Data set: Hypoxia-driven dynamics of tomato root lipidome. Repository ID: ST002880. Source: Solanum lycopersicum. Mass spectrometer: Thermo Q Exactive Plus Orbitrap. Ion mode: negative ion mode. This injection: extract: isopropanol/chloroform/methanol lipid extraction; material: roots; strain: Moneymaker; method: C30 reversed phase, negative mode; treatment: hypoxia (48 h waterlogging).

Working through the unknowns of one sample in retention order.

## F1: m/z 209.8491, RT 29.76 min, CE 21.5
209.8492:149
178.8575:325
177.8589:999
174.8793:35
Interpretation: Likely inorganic or metal-containing ion.

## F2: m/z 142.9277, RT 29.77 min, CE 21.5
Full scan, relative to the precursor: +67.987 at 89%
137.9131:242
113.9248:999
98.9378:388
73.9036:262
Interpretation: Likely inorganic or metal-containing ion.

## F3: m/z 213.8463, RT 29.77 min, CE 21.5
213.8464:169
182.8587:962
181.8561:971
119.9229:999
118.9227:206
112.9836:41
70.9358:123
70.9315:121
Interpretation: Likely inorganic or metal-containing ion. The spectrum may be mixed.

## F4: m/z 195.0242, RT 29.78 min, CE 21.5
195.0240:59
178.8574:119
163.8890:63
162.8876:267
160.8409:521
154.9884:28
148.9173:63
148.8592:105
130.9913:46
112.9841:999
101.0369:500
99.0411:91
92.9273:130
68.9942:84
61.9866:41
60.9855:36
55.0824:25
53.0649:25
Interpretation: Likely inorganic or metal-containing ion. The spectrum may be mixed.

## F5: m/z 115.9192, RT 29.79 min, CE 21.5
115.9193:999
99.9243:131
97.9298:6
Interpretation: Likely inorganic or metal-containing ion. This scan alone may not settle the call.

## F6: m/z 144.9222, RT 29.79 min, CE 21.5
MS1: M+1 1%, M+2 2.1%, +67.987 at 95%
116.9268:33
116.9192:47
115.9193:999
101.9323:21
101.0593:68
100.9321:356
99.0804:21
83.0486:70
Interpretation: Likely inorganic or metal-containing ion.

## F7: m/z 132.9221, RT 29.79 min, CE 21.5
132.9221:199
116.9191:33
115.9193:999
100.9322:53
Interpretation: Likely inorganic or metal-containing ion. This scan alone may not settle the call.

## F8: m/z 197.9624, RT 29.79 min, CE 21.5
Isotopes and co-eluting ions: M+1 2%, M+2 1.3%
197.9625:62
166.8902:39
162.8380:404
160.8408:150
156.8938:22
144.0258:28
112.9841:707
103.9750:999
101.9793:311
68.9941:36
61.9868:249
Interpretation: Likely inorganic or metal-containing ion.

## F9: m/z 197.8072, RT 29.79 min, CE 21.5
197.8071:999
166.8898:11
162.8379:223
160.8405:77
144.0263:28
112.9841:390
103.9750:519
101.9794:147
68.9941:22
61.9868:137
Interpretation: Likely inorganic or metal-containing ion. The spectrum may be mixed.

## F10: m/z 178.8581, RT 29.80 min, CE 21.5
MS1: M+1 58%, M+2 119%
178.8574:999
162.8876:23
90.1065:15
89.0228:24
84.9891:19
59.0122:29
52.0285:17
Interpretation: Likely inorganic or metal-containing ion. This scan alone may not settle the call.

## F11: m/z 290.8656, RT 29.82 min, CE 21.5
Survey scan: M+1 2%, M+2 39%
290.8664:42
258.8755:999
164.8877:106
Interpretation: Likely inorganic or metal-containing ion. This scan alone may not settle the call.

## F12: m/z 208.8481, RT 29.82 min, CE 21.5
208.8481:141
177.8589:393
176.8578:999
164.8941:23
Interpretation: Likely inorganic or metal-containing ion.

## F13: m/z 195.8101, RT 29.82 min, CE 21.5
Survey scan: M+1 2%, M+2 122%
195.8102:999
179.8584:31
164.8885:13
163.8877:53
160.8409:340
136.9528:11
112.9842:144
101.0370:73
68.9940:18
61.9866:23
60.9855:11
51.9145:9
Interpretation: Likely inorganic or metal-containing ion.

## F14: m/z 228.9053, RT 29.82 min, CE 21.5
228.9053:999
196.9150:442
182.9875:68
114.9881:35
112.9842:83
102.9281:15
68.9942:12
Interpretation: Likely inorganic or metal-containing ion.

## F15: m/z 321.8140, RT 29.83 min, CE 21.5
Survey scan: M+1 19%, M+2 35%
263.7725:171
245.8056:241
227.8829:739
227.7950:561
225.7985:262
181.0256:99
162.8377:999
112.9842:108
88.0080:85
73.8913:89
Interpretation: Likely inorganic or metal-containing ion.
